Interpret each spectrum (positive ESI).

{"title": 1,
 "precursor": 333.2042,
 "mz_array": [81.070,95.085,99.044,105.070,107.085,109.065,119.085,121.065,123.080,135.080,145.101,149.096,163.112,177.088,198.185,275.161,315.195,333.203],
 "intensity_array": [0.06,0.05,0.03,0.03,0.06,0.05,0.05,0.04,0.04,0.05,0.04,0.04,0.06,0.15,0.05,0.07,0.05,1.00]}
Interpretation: Tentative composition C18H30NaO4+. Estimated probability 0.60. Elutes at 4.5 min.
Peak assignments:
- 81.070 C6H9+
- 95.085 C7H11+
- 99.044 C5H7O2+
- 105.070 C8H9+
- 107.085 C8H11+
- 109.065 C7H9O+
- 119.085 C9H11+
- 121.065 C8H9O+
- 123.080 C8H11O+
- 135.080 C9H11O+ (C9H19NaO3 lost)
- 145.101 C11H13+ (C7H17NaO4 lost)
- 149.096 C10H13O+ (C8H17NaO3 lost)
- 163.112 C11H15O+ (C7H15NaO3 lost)
- 177.088 C9H14NaO2+ (C9H16O2 lost)
- 275.161 C15H24NaO3+ (C3H6O lost)
- 333.203 C18H30NaO4+ (precursor)

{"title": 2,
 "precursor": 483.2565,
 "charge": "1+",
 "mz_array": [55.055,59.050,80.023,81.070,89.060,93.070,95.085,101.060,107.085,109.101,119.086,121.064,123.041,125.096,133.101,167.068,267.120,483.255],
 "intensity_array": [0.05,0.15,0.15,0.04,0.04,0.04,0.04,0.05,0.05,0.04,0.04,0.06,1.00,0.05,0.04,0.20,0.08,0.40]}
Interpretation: Tentative composition C23H40NaO9+. Another ion of the same compound would help confirm this. Estimated probability 0.69. Elutes at 4.5 min.
Peak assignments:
- 55.055 C4H7+
- 59.050 C3H7O+
- 89.060 C4H9O2+
- 93.070 C7H9+
- 101.060 C5H9O2+
- 107.085 C8H11+
- 119.086 C9H11+
- 121.064 C8H9O+
- 123.041 C5H8NaO2+
- 125.096 C8H13O+
- 167.068 C7H12NaO3+
- 267.120 C12H20NaO5+
- 483.255 C23H40NaO9+ (precursor)

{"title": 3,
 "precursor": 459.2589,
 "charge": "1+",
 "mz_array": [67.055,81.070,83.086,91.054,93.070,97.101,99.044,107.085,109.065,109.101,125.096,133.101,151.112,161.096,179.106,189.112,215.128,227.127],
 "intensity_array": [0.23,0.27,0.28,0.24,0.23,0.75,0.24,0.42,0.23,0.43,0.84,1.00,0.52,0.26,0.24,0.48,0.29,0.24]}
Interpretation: Tentative composition C23H39O9+. Estimated probability 0.83. Elutes at 4.5 min.
Peak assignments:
- 67.055 C5H7+
- 81.070 C6H9+
- 83.086 C6H11+
- 91.054 C7H7+
- 93.070 C7H9+
- 97.101 C7H13+
- 99.044 C5H7O2+
- 107.085 C8H11+
- 109.065 C7H9O+
- 109.101 C8H13+
- 125.096 C8H13O+
- 133.101 C10H13+
- 151.112 C10H15O+
- 161.096 C11H13O+
- 179.106 C11H15O2+
- 189.112 C9H17O4+
- 215.128 C11H19O4+
- 227.127 C12H19O4+

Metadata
Source given for the study: environmental samples
Mass spectrometer: Q Exactive
Sample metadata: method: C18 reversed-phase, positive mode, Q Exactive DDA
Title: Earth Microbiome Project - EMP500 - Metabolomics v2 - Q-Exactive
